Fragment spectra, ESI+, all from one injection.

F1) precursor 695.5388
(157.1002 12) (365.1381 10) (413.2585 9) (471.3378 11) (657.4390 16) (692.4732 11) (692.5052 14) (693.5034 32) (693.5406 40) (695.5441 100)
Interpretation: Fragments with one fitting formula: 157.1002 C12H13+. It comes off at 10.2 min.

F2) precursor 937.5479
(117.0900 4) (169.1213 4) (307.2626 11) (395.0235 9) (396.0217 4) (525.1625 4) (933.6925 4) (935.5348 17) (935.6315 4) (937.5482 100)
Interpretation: No annotation. It comes off at 10.6 min.

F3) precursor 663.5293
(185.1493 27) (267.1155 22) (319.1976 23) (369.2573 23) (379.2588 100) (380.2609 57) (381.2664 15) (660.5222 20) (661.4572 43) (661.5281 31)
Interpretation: Best ion formula, uncertain: C42H72NaO4+. Much of the strong signal is not assigned to this ion. It comes off at 10.2 min.

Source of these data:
Organism or sample type: Homo sapiens
Mass spectrometer: maXis
Study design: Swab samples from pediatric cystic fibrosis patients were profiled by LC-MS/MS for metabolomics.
Clinical group: pediatric cystic fibrosis
Method: maXis LC-MS/MS
Title: Pediatric CF samples
Accession: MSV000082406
